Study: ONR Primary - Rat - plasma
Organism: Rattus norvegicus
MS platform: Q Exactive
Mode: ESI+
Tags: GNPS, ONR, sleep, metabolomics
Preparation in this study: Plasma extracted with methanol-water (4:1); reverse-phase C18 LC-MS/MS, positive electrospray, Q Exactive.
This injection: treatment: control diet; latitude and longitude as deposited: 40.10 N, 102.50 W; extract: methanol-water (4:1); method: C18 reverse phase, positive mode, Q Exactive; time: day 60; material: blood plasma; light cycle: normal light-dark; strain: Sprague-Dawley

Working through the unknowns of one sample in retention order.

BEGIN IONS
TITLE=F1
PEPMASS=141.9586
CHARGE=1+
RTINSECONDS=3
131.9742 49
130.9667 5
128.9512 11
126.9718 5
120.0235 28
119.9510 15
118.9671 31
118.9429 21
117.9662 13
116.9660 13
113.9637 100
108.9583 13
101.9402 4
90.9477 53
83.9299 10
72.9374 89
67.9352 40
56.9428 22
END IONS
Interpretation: Reads as inorganic or metal-containing ion. (p = 0.80)

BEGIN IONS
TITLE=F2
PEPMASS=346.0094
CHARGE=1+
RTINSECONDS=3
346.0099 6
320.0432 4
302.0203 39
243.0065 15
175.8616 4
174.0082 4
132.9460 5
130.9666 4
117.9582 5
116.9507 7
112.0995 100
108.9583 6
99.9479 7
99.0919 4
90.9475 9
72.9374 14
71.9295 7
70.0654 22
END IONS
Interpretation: Neutral losses: CO2 to 302.0203. Small ions: 70.0654 C4H8N+. Often a marker: 70.0654 (proline immonium); isomers are possible.

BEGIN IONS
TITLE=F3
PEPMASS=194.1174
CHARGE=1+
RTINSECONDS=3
194.1175 100 C11H16NO2+ (precursor)
188.9243 3
136.0475 1
135.0440 64 C8H7O2+ (C3H9N lost)
107.0490 3 C7H7O+ (C4H9NO lost)
71.9520 1
58.0656 22 C3H8N+
END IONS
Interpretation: [M]+ of C11H16NO2; a weak lead is (4-carboxyphenyl)methyl-trimethylazanium, C[N+](C)(C)Cc1ccc(C(=O)O)cc1 or something close to it. (p = 0.52).
Structure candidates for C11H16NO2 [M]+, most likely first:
- (4-carboxyphenyl)methyl-trimethylazanium, C[N+](C)(C)Cc1ccc(C(=O)O)cc1 0.35
- (3-carboxyphenyl)methyl-trimethylazanium, C[N+](C)(C)Cc1cccc(C(=O)O)c1 0.06
- something else 0.59

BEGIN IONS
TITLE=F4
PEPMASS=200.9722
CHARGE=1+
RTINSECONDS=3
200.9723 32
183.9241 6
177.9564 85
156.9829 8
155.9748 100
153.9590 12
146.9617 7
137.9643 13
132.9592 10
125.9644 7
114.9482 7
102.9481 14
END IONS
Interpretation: Reads as inorganic or metal-containing ion. (p = 0.80)

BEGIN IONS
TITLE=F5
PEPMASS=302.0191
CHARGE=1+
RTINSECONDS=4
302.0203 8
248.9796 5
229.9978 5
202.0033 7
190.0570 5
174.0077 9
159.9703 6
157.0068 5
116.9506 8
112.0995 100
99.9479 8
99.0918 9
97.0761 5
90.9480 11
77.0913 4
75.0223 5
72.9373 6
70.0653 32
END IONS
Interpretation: Small ions: 99.0918 C5H11N2+, 97.0761 C5H9N2+, 70.0653 C4H8N+. Often a marker: 70.0653 (proline immonium); isomers are possible.

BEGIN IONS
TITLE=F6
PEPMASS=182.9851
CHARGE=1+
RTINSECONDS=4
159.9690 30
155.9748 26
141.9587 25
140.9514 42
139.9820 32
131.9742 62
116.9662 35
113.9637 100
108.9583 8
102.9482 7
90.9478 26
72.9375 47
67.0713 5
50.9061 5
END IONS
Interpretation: Reads as inorganic or metal-containing ion. (p = 0.80)

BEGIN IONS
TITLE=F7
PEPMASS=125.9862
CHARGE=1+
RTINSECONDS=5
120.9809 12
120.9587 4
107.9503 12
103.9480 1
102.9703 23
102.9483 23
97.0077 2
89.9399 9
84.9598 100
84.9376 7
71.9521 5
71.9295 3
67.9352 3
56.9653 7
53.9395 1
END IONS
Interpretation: Reads as inorganic or metal-containing ion. (p = 0.80)

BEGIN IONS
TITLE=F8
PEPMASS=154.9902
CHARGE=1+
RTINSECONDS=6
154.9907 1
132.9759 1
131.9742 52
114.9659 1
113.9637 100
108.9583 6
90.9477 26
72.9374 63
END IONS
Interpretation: Reads as inorganic or metal-containing ion. (p = 0.80)

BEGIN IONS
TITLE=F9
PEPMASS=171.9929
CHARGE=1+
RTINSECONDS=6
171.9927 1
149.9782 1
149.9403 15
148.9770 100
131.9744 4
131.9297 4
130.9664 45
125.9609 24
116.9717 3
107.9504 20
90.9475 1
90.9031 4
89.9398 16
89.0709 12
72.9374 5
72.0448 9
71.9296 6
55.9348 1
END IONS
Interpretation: Reads as inorganic or metal-containing ion. (p = 0.80)

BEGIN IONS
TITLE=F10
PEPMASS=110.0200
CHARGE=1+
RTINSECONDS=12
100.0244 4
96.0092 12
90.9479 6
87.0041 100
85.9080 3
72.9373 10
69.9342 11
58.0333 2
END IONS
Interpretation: Likely magnesium adduct ion: MgC2H4N3O+. (p = 0.92)

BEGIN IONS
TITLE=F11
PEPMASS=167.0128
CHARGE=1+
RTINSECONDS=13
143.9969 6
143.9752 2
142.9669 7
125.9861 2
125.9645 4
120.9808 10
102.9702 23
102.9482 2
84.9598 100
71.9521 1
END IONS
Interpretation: Reads as inorganic or metal-containing ion. (p = 0.80)

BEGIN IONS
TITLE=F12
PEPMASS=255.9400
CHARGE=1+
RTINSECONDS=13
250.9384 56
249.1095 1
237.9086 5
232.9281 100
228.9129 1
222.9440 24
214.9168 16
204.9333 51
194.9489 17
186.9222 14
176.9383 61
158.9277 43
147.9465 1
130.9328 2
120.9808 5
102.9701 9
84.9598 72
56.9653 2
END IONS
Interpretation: Reads as inorganic or metal-containing ion. (p = 0.80)

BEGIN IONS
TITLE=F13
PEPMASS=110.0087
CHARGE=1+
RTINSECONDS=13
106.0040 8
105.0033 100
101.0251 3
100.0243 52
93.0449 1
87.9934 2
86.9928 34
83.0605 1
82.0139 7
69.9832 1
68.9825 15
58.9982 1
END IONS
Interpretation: Likely magnesium adduct ion: MgC3H4NO2+. (p = 0.96)

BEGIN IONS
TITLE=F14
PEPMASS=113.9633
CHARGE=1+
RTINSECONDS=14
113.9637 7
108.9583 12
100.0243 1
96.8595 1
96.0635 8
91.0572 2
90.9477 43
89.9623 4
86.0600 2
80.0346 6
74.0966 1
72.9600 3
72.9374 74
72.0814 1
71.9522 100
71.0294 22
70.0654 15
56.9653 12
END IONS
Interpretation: Likely iron adduct ion: FeC2H4NO+. (p = 0.97)

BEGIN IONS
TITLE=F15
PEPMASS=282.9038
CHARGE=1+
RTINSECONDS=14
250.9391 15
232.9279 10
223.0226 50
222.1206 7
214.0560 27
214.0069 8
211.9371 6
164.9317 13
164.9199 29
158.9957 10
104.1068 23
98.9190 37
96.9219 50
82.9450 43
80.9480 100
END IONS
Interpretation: Reads as inorganic or metal-containing ion. (p = 0.80)

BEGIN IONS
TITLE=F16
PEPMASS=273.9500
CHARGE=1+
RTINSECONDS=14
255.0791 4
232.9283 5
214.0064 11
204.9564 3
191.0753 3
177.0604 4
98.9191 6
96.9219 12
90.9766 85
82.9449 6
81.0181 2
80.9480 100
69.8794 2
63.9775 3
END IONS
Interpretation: Reads as inorganic or metal-containing ion. (p = 0.80)

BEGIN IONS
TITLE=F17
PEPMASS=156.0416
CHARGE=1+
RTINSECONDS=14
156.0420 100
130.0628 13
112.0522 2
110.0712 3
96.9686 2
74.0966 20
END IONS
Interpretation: Neutral losses: CO2 to 112.0522, C3H9N to 96.9686.

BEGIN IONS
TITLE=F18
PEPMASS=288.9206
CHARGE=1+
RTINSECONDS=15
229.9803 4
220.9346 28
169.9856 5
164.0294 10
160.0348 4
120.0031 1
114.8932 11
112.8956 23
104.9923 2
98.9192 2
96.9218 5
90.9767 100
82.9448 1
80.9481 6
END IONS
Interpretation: Reads as inorganic or metal-containing ion. (p = 0.80)

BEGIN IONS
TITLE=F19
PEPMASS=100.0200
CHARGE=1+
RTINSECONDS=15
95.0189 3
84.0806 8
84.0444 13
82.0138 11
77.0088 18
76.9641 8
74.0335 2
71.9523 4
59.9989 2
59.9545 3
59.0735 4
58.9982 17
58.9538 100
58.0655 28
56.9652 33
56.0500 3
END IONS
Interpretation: Not annotated.

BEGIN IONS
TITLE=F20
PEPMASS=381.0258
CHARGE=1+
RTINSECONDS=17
381.0255 100 C14H10ClF4N2O4+ (precursor)
353.0309 5 C13H10ClF4N2O3+ (CO lost)
337.0356 12 C13H10ClF4N2O2+ (CO2 lost)
335.0200 4 C13H8ClF4N2O2+ (CH2O2 lost)
323.0200 17 C12H8ClF4N2O2+ (C2H2O2 lost)
309.0407 3 C12H10ClF4N2O+ (C2O3 lost)
295.0254 2
269.0482 7
255.0327 25 C11H9ClFN2O2+
226.0063 4 C10H6ClFNO2+
204.0246 3
199.9905 68
171.9958 4
140.0681 3
136.0482 3
132.0033 5
80.9480 6
62.9821 17
END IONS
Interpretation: Tentative composition C14H10ClF4N2O4+. (p = 0.64).
Structure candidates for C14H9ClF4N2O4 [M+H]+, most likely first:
- flufenpyr, Cc1c(C(F)(F)F)cnn(-c2cc(OCC(=O)O)c(Cl)cc2F)c1=O 0.23
- something else 0.77

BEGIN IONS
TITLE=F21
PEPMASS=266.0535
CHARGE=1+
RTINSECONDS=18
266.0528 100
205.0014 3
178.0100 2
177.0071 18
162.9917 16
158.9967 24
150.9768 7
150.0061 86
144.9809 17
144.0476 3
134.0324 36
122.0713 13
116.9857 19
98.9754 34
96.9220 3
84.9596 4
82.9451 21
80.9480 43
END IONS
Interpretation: Likely Deoxycytidine, N=c1ccn(C2CC(O)C(CO)O2)c(O)n1 (C9H13N3O4, [M+K]+).

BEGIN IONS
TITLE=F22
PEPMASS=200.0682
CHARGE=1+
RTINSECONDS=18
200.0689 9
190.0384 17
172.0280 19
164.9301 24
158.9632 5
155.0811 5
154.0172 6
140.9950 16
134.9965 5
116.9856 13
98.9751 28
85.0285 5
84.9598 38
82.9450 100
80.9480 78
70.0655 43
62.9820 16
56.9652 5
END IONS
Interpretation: The ion is C7H15KNO3+. Another ion of the same compound would help confirm this. Much of the strong signal is not assigned to this ion.

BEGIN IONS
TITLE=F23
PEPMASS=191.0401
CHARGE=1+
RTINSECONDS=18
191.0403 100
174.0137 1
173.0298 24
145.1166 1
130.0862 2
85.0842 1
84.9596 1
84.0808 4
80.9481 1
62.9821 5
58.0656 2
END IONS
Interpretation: Neutral losses: H2O to 173.0298.

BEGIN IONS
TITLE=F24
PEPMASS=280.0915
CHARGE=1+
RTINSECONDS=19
280.0910 67 C8H20NNaO6P+ (precursor)
262.1274 2
244.1189 1
222.0222 3
221.0187 100 C5H11NaO6P+ (C3H9N lost)
212.9723 3
164.9307 12
164.0299 1
162.1125 3
154.9692 3
149.0516 2
148.0481 88
120.0033 1
105.1102 1
104.1070 78 C5H14NO+ choline
86.0965 15 C5H12N+
82.9448 2
80.9478 6
END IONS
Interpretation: Likely Glycero-3-phosphocholine, C[N+](C)(C)CCOP(=O)([O-])OCC(O)CO (C8H20NO6P, [M+Na]+). Likely class: Glycerophospholipids. (p = 0.84).
Structure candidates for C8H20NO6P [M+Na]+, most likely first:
- Glycero-3-phosphocholine, C[N+](C)(C)CCOP(=O)([O-])OCC(O)CO 0.84
- beta-glycerylphosphocholine, C[N+](C)(C)CCOP(=O)([O-])OC(CO)CO 0.03
- something else 0.13

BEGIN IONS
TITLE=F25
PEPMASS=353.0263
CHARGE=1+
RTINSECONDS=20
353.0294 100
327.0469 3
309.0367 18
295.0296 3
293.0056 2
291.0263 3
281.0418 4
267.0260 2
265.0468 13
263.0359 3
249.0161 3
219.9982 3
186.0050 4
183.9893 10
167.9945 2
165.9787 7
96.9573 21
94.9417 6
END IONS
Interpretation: Likely calcium adduct ion: CaC10H14N2O8Na+. (p = 0.81)
